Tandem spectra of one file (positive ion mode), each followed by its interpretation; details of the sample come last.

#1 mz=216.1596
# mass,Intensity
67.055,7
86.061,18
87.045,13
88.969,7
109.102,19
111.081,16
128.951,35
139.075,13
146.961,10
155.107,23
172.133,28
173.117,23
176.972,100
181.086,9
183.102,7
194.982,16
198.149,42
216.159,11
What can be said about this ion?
Peaks explained: 198.149 C11H20NO2+, 173.117 C9H17O3+, 172.133 C9H18NO2+, 155.107 C9H15O2+, 109.102 C8H13+, 86.061 C4H8NO+. Ion C11H22NO3+, likely [M+H]+ of C11H21NO3; structure open. Estimated probability 0.82. Observed at 2.3 min.

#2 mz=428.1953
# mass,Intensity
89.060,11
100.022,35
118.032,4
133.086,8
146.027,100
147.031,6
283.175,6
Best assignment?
Ion C17H34NO9S+, likely [M+H]+ of C17H33NO9S; structure open. Estimated probability 0.85. Observed at 2.2 min.
Ranked candidates for C17H33NO9S [M+H]+: O=C(O)C1CSC(COCCOCCOCCOCCOCCOCCO)N1 (in silico) (22%); none of these (78%)

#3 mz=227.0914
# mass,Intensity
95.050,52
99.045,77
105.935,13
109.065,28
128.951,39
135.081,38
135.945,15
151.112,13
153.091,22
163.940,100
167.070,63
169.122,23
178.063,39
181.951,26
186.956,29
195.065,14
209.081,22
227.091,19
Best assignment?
Peaks explained: 209.081 C11H13O4+, 167.070 C9H11O3+, 135.081 C9H11O+, 109.065 C7H9O+, 99.045 C5H7O2+, 95.050 C6H7O+. Best ion formula, uncertain: C11H15O5+. Estimated probability 0.87. Observed at 2.2 min.

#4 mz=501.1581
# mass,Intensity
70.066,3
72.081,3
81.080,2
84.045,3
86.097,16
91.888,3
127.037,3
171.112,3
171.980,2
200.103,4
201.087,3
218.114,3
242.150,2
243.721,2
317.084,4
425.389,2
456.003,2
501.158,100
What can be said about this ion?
Fragments with one fitting formula: 86.097 C5H12N+, 84.045 C4H6NO+, 72.081 C4H10N+. Observed at 2.2 min.

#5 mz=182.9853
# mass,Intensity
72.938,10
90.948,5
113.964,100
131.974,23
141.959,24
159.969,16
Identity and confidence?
Likely inorganic or metal-containing ion. Estimated probability 0.80. Observed at 2.2 min.

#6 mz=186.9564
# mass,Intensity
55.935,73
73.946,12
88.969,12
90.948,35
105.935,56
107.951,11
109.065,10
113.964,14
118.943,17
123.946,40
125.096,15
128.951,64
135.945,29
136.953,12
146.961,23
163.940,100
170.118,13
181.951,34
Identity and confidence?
Likely inorganic or metal-containing ion. Estimated probability 0.80. Observed at 2.3 min.

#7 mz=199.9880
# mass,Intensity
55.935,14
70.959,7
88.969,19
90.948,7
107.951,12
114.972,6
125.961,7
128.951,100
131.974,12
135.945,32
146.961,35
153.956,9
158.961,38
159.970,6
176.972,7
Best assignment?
Likely inorganic or metal-containing ion. Estimated probability 0.80. Observed at 2.2 min.

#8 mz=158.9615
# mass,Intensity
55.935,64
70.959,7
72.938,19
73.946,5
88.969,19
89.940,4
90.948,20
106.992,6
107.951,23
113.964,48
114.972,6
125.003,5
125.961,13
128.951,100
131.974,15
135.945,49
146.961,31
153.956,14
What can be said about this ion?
Likely inorganic or metal-containing ion. Estimated probability 0.80. Observed at 2.3 min.

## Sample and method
Organism or sample type: Homo sapiens
Mass spectrometer: Q Exactive
Study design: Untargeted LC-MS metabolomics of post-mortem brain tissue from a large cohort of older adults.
Run details: material: brain tissue
Data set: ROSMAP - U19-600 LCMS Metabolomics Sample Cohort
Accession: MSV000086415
